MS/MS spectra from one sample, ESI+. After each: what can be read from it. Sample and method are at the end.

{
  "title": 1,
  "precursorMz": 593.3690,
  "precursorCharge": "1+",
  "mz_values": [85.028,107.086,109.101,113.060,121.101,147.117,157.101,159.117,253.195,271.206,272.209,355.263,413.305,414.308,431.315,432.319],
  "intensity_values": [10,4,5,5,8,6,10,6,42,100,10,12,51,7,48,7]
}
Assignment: [M+H]+ of C33H52O9; a weak lead is CC1C2C(CC3C4CC=C5CC(O)CCC5(C)C4CCC32C)OC12CCC(C)(COC1OC(CO)C(O)C(O)C1O)O2 or something close to it. Likely class: Steroids and steroid derivatives. Confidence 0.50. Retention 311 s.
Peak assignments: m/z 431.315 C27H43O4+ (C6H10O5 lost) | m/z 413.305 C27H41O3+ (C6H12O6 lost) | m/z 355.263 C24H35O2+ | m/z 271.206 C19H27O+ | m/z 253.195 C19H25+ | m/z 159.117 C12H15+ | m/z 157.101 C12H13+ | m/z 147.117 C11H15+ | m/z 121.101 C9H13+ | m/z 113.060 C6H9O2+ | m/z 109.101 C8H13+ | m/z 107.086 C8H11+ | m/z 85.028 C4H5O2+

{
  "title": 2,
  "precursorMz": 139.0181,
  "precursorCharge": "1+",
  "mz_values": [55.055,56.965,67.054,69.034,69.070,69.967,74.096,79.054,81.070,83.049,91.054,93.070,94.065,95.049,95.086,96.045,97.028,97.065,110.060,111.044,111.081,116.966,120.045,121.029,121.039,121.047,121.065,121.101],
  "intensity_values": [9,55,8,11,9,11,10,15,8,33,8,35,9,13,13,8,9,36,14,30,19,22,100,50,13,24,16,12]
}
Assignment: Probably not a sample metabolite as such: calcium adduct ion, CaC4H7N2O+. This scan alone may not settle the call. Confidence 0.77. Retention 311 s.

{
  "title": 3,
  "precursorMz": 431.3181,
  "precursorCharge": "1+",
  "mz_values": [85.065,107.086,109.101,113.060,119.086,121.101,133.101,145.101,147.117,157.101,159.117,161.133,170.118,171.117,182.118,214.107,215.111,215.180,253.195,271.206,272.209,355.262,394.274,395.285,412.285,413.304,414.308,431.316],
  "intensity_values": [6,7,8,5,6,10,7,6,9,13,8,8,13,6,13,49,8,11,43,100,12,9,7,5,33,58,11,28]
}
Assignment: Low-mass fragments fit 171.117 C13H15+, 170.118 C9H16NO2+, 161.133 C12H17+, 159.117 C12H15+, 157.101 C12H13+, 147.117 C11H15+, 145.101 C11H13+, 133.101 C10H13+, 121.101 C9H13+, 119.086 C9H11+, 113.060 C6H9O2+, 109.101 C8H13+, 107.086 C8H11+, 85.065 C5H9O+. Retention 312 s.

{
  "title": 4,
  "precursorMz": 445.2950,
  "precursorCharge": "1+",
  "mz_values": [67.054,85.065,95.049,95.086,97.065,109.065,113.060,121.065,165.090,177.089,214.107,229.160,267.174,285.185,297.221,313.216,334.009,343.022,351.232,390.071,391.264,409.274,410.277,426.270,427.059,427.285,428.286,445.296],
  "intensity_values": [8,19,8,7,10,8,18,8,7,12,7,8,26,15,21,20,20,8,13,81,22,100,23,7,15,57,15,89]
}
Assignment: Likely formula C27H40O5 ([M+H]+, ion C27H41O5+). Confidence 0.79. Retention 313 s.
Peak assignments: m/z 445.296 precursor | m/z 427.285 C27H39O4+ (H2O lost) | m/z 409.274 C27H37O3+ (2 H2O lost) | m/z 391.264 C27H35O2+ (3 H2O lost) | m/z 351.232 C24H31O2+ (C3H10O3 lost) | m/z 313.216 C21H29O2+ (C6H12O3 lost) | m/z 297.221 C21H29O+ (C6H12O4 lost) | m/z 285.185 C19H25O2+ (C8H16O3 lost) | m/z 267.174 C19H23O+ (C8H18O4 lost) | m/z 229.160 C16H21O+ | m/z 121.065 C8H9O+ | m/z 113.060 C6H9O2+ | m/z 109.065 C7H9O+ | m/z 97.065 C6H9O+ | m/z 95.086 C7H11+ | m/z 95.049 C6H7O+ | m/z 85.065 C5H9O+ | m/z 67.054 C5H7+

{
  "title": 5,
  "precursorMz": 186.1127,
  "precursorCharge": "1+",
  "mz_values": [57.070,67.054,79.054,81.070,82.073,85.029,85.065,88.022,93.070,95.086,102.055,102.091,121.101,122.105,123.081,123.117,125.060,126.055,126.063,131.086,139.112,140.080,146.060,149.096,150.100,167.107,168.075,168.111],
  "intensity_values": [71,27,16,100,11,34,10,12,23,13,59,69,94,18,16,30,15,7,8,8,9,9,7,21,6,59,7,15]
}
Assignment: Likely formula C9H15NO3 ([M+H]+, ion C9H16NO3+). Confidence 0.81. Retention 315 s.
Peak assignments: m/z 126.055 C6H8NO2+ (C3H8O lost) | m/z 125.060 C7H9O2+ (C2H7NO lost) | m/z 123.081 C8H11O+ (CH5NO2 lost) | m/z 102.091 C5H12NO+ (C4H4O2 lost) | m/z 102.055 C4H8NO2+ (C5H8O lost) | m/z 95.086 C7H11+ (C2H5NO3 lost) | m/z 93.070 C7H9+ (C2H7NO3 lost) | m/z 85.065 C5H9O+ (C4H7NO2 lost) | m/z 85.029 C4H5O2+ (C5H11NO lost) | m/z 81.070 C6H9+ (C3H7NO3 lost) | m/z 79.054 C6H7+ (C3H9NO3 lost) | m/z 67.054 C5H7+ (C4H9NO3 lost) | m/z 57.070 C4H9+ (C5H7NO3 lost)
Chance of each structure for C9H15NO3 [M+H]+: CC(=O)CC(=O)NC(=O)CC(C)C (in silico), p=0.07 | 2-methyl-N-(3-oxobutanoyl)butanamide, CCC(C)C(=O)NC(=O)CC(C)=O, p=0.06 | N-(3-oxobutanoyl)pentanamide, CCCCC(=O)NC(=O)CC(C)=O, p=0.04 | none of these, p=0.83

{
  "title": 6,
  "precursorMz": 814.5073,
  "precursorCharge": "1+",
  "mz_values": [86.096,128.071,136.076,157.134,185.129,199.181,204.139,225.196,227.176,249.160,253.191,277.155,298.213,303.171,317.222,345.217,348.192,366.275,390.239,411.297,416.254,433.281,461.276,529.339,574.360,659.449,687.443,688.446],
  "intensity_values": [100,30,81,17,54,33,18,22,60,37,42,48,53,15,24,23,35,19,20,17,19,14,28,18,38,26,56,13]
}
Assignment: Low-mass fragments fit 157.134 C8H17N2O+, 136.076 C8H10NO+, 128.071 C6H10NO2+, 86.096 C5H12N+. Possible markers: 136.076 (tyrosine immonium), 86.096 (leucine or isoleucine immonium). Retention 315 s.

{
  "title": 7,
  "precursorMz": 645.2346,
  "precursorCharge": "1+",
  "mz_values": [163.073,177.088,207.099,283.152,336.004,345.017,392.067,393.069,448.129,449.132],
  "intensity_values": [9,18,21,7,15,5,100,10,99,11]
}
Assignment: Best ion formula, uncertain: C33H39O13+. What was isolated is the M+2 isotope of that ion. Retention 317 s.

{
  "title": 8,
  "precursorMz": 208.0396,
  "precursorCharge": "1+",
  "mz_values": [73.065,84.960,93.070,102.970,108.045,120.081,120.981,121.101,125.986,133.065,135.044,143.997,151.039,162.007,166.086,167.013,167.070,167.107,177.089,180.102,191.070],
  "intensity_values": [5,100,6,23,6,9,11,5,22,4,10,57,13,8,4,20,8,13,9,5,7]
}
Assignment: Probably not a sample metabolite as such: calcium adduct ion, CaC7H10N3O2+. Confidence 0.63. Retention 318 s.

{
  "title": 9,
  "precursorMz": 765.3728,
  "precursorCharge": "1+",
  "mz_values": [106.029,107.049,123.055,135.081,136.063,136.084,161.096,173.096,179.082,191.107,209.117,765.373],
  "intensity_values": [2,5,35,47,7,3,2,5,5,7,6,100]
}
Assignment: Low-mass fragments fit 135.081 C9H11O+, 123.055 C6H7N2O+, 107.049 C7H7O+. Retention 319 s.

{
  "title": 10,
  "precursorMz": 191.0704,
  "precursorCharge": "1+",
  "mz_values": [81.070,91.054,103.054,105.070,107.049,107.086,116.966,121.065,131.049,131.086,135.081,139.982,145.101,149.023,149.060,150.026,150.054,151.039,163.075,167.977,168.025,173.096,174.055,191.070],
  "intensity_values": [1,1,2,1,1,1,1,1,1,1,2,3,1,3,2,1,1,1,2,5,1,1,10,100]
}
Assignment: Ion formula C11H11O3+; adduct and structure open. This scan alone may not settle the call. Retention 319 s.

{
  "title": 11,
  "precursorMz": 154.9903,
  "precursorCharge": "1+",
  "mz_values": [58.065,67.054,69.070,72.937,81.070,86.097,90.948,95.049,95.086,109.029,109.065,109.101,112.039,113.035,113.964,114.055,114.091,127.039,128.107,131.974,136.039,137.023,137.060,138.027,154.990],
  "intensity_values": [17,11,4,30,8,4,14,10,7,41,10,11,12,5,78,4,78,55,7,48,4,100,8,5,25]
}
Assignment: Probably not a sample metabolite as such: iron adduct ion, FeC4H7N2O+. This scan alone may not settle the call. Confidence 0.91. Retention 320 s.

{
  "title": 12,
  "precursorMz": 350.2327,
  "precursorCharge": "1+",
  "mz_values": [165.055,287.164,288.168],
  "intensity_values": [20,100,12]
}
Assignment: Candidate ion formulas, none certain: C20H32NO4+, score 0.73. Under C20H32NO4+: main product ions: 287.164 C18H23O3+, 165.055 C9H9O3+. Retention 320 s.

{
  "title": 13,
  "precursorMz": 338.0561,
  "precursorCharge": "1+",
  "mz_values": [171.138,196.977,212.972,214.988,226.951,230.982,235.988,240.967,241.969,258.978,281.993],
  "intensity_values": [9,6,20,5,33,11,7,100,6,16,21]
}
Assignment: Reads as inorganic or metal-containing ion. Confidence 0.80. Retention 321 s.

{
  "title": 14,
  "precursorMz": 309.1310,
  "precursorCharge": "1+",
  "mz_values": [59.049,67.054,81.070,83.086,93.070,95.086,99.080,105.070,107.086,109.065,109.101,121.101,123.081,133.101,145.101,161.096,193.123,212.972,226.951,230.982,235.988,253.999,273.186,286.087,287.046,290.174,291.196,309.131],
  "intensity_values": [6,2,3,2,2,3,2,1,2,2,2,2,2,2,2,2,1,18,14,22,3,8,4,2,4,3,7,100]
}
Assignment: Low-mass fragments fit 145.101 C11H13+, 133.101 C10H13+, 123.081 C8H11O+, 121.101 C9H13+, 109.101 C8H13+, 109.065 C7H9O+, 107.086 C8H11+, 105.070 C8H9+, 99.080 C6H11O+, 95.086 C7H11+, 93.070 C7H9+, 83.086 C6H11+, 81.070 C6H9+, 67.054 C5H7+, 59.049 C3H7O+. Retention 321 s.

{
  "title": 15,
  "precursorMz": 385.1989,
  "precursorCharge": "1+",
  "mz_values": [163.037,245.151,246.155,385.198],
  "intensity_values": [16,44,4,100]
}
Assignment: Likely formula C21H30O5 ([M+Na]+, ion C21H30NaO5+). Confidence 0.72. Retention 322 s.
Peak assignments: m/z 385.198 precursor | m/z 245.151 C14H22NaO2+ (C7H8O3 lost) | m/z 163.037 C7H8NaO3+
Chance of each structure for C21H30O5 [M+Na]+: Talarolutin A, CC1CC(=O)C2=C(O1)OC1(C)CCC3C(C)(C)C(O)CC(=O)C3(C)C1C2, p=0.06 | CC1CC(=O)C2=C(O1)OC1(C)CCC3(O)C(C)(C)CCC(=O)C3(C)C1C2, p=0.04 | none of these, p=0.90

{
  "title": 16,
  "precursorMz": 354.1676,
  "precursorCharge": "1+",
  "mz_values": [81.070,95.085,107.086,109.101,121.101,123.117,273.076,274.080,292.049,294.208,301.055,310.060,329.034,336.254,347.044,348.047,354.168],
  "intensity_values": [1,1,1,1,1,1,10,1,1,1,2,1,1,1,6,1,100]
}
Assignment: Best ion formula, uncertain: C19H25NNaO4+. Retention 324 s.

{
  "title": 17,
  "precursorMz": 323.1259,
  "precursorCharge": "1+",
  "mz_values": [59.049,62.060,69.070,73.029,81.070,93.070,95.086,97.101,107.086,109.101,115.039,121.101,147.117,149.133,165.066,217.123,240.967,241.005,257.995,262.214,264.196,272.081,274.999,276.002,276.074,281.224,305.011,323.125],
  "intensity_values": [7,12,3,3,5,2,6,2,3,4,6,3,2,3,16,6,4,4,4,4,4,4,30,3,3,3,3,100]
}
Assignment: Ion formula C18H20NaO4+; adduct and structure open. This ion alone may not settle the call. Retention 325 s.

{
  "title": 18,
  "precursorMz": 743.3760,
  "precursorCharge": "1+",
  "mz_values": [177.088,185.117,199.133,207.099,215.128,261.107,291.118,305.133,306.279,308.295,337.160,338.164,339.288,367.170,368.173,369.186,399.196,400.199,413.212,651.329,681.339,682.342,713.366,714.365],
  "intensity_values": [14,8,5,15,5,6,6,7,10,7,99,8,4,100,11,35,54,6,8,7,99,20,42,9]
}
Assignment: Best ion formula, uncertain: C42H56NaO10+. This scan alone may not settle the call. Confidence 0.81. Retention 326 s.
Peak assignments: m/z 713.366 C41H54NaO9+ (CH2O lost) | m/z 681.339 C40H50NaO8+ (C2H6O2 lost) | m/z 651.329 C39H48NaO7+ (C3H8O3 lost) | m/z 413.212 C28H29O3+ | m/z 399.196 C27H27O3+ | m/z 369.186 C26H25O2+ | m/z 367.170 C26H23O2+ | m/z 337.160 C25H21O+ | m/z 305.133 C24H17+ | m/z 291.118 C23H15+ | m/z 215.128 C11H19O4+ | m/z 207.099 C10H16NaO3+ | m/z 199.133 C11H19O3+ | m/z 185.117 C10H17O3+ | m/z 177.088 C9H14NaO2+

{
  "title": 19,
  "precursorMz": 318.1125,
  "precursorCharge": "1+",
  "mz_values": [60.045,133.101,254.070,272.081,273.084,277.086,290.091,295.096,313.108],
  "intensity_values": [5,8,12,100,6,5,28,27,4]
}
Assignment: Low-mass fragments fit 133.101 C10H13+, 60.045 C2H6NO+. Retention 326 s.

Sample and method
Mass spectrometer: Q Exactive
Sample: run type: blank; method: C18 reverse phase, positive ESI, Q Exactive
Title: Chemical and Genetic Fungal Diversity
Repository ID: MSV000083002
